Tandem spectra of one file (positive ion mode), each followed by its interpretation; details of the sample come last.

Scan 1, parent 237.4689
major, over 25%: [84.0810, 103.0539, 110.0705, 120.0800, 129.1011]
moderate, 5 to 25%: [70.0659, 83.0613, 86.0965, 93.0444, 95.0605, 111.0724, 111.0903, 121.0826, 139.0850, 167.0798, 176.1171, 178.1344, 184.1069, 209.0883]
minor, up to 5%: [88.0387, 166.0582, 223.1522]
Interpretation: No confident match or formula. tR 3.2 min.

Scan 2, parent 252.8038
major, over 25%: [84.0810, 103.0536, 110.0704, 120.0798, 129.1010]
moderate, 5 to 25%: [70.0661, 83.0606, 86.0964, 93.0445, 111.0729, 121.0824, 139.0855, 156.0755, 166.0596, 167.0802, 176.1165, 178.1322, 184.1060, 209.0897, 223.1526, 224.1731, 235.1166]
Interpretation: Unknown. tR 3.2 min.

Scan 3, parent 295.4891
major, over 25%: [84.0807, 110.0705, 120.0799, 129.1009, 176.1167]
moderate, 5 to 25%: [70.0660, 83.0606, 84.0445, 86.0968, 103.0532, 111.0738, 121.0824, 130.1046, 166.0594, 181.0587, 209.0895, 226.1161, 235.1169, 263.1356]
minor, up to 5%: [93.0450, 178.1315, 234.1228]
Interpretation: Small ions: 86.0968 C5H12N+, 84.0807 C5H10N+, 84.0445 C4H6NO+, 83.0606 C4H7N2+, 70.0660 C4H8N+. Commonly read as 84.0807 (lysine or pipecolate immonium), though other structures fit. tR 3.2 min.

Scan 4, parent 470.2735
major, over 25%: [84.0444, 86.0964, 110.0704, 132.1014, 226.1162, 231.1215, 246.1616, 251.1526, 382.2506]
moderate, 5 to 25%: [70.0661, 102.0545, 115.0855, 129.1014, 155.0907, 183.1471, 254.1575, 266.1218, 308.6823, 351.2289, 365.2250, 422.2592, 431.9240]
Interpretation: Small ions: 115.0855 C5H11N2O+, 110.0704 C5H8N3+, 102.0545 C4H8NO2+, 86.0964 C5H12N+, 84.0444 C4H6NO+. Commonly read as 110.0704 (histidine immonium), 86.0964 (leucine or isoleucine immonium), 84.0444 (glutamate or glutamine fragment), though other structures fit. tR 3.2 min.

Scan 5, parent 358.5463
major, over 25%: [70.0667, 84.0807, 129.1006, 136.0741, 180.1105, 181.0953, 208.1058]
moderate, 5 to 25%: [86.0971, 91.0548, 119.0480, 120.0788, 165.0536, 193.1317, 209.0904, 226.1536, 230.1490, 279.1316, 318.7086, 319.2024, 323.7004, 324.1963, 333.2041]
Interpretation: Small ions: 91.0548 C7H7+, 86.0971 C5H12N+, 84.0807 C5H10N+. Commonly read as 86.0971 (leucine or isoleucine immonium), 84.0807 (lysine or pipecolate immonium), though other structures fit. tR 3.3 min.

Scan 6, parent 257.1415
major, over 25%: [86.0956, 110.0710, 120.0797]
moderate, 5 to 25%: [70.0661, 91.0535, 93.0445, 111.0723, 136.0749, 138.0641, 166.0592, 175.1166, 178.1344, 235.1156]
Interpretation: Small ions: 110.0710 C5H8N3+, 93.0445 C5H5N2+, 91.0535 C7H7+, 86.0956 C5H12N+, 70.0661 C4H8N+. Commonly read as 110.0710 (histidine immonium), 86.0956 (leucine or isoleucine immonium), though other structures fit. tR 3.3 min.

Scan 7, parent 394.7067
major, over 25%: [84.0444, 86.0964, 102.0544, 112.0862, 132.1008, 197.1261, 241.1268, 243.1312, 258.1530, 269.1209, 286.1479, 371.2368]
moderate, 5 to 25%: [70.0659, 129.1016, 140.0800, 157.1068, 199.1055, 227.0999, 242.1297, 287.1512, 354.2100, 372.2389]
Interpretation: Small ions: 112.0862 C5H10N3+, 102.0544 C4H8NO2+, 86.0964 C5H12N+, 84.0444 C4H6NO+, 70.0659 C4H8N+. Commonly read as 86.0964 (leucine or isoleucine immonium), 84.0444 (glutamate or glutamine fragment), though other structures fit. tR 3.4 min.

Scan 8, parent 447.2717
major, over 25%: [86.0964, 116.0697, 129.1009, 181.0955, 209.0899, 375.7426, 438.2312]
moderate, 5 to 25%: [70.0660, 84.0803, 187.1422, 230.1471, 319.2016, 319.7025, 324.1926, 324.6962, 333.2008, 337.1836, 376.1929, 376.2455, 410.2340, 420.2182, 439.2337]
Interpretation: Small ions: 116.0697 C5H10NO2+, 86.0964 C5H12N+, 84.0803 C5H10N+, 70.0660 C4H8N+. Commonly read as 86.0964 (leucine or isoleucine immonium), 84.0803 (lysine or pipecolate immonium), though other structures fit. tR 3.4 min.

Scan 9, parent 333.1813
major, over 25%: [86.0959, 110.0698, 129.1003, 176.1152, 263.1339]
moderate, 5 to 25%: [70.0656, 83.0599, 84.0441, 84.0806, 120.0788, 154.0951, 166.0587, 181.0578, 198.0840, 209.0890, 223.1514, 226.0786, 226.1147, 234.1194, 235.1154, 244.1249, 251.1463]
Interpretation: Best ion formula, uncertain: C18H25N2O4+. This scan alone may not settle the call. tR 3.5 min.

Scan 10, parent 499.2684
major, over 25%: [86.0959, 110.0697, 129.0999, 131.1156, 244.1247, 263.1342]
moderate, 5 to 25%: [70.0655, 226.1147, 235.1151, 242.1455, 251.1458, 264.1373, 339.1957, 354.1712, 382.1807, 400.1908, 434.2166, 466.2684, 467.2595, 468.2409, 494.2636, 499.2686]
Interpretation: Small ions: 86.0959 C5H12N+, 70.0655 C4H8N+. Commonly read as 86.0959 (leucine or isoleucine immonium), though other structures fit. tR 3.5 min.

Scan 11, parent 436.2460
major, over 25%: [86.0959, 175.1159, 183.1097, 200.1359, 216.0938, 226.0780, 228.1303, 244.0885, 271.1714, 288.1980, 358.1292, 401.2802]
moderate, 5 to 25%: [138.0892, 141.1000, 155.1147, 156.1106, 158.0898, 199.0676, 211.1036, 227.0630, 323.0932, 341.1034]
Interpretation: Small ions: 86.0959 C5H12N+. Commonly read as 86.0959 (leucine or isoleucine immonium), though other structures fit. tR 3.5 min.

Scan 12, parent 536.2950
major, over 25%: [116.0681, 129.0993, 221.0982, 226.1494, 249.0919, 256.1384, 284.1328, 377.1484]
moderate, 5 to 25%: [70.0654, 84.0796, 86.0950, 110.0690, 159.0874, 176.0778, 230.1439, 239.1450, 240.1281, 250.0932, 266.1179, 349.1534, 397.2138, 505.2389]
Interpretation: Small ions: 70.0654 C4H8N+. tR 3.6 min.

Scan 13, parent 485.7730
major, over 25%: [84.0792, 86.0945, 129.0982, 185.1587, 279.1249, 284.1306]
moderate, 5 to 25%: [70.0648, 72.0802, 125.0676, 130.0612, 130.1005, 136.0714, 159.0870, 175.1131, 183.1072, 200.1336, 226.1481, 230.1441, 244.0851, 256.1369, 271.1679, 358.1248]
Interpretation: Small ions: 72.0802 C4H10N+, 70.0648 C4H8N+. tR 3.7 min.

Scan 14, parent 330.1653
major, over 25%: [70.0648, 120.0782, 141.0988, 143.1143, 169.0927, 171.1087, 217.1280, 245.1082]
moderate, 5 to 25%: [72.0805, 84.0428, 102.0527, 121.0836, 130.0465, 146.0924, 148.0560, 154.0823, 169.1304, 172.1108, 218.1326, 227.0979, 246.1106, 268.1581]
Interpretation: Best ion formula, uncertain: C14H24N3O6+. Much of the strong signal is not assigned to this ion. tR 3.7 min.

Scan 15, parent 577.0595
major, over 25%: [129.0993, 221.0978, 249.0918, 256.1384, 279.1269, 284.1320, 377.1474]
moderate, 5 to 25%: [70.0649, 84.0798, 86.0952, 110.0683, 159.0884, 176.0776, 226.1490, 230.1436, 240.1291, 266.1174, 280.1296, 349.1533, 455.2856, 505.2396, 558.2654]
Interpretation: Small ions: 84.0798 C5H10N+, 70.0649 C4H8N+. Commonly read as 84.0798 (lysine or pipecolate immonium), though other structures fit. tR 3.7 min.

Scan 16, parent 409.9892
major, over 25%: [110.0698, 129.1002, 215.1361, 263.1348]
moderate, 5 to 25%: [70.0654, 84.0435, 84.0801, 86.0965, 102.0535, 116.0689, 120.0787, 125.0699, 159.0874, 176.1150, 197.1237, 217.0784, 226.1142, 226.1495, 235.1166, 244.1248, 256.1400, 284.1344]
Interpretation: Small ions: 86.0965 C5H12N+, 84.0801 C5H10N+, 84.0435 C4H6NO+, 70.0654 C4H8N+. Commonly read as 86.0965 (leucine or isoleucine immonium), 84.0801 (lysine or pipecolate immonium), 70.0654 (proline immonium), though other structures fit. tR 3.8 min.

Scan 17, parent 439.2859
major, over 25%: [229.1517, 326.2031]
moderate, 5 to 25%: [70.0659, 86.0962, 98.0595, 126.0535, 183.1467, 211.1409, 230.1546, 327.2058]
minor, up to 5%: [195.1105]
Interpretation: Small ions: 86.0962 C5H12N+, 70.0659 C4H8N+. tR 3.8 min.

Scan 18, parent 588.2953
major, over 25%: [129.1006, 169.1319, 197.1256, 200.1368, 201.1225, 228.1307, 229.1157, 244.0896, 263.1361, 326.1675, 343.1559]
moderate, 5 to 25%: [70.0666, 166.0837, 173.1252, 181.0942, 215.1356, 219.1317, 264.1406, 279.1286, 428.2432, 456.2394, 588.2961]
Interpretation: No confident match or formula. tR 3.8 min.

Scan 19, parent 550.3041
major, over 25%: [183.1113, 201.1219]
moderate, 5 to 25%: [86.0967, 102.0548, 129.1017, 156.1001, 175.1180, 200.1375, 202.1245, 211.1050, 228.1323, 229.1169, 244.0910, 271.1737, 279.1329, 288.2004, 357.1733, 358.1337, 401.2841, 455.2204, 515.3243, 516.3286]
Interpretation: Small ions: 102.0548 C4H8NO2+, 86.0967 C5H12N+. Commonly read as 86.0967 (leucine or isoleucine immonium), though other structures fit. tR 3.8 min.

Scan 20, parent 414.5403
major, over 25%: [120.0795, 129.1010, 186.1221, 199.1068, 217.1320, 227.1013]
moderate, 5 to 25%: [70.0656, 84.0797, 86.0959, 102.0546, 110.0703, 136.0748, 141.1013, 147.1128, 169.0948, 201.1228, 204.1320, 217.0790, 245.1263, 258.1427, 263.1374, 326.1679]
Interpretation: Small ions: 147.1128 C6H15N2O2+, 102.0546 C4H8NO2+, 86.0959 C5H12N+, 70.0656 C4H8N+. Commonly read as 70.0656 (proline immonium), though other structures fit. tR 3.9 min.

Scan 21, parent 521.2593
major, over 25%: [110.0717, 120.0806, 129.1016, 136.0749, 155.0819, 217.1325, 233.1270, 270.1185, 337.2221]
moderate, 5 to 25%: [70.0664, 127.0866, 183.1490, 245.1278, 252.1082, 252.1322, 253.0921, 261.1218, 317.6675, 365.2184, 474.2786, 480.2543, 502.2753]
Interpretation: Unassigned. tR 3.9 min.

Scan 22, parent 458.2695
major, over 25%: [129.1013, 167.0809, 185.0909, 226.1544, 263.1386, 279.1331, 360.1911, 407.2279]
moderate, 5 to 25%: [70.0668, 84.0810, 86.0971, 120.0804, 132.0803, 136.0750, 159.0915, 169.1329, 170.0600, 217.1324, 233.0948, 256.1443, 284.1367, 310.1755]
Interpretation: Small ions: 159.0915 C10H11N2+, 132.0803 C9H10N+, 86.0971 C5H12N+, 84.0810 C5H10N+. Commonly read as 159.0915 (tryptophan immonium), though other structures fit. tR 3.9 min.

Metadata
Source given for the study: food metagenome
Mass spectrometer: maXis
Extract: ethanol
Material: food and beverage
Method: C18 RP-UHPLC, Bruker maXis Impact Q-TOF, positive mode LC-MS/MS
Dataset: Global Foodomics dataset 3500
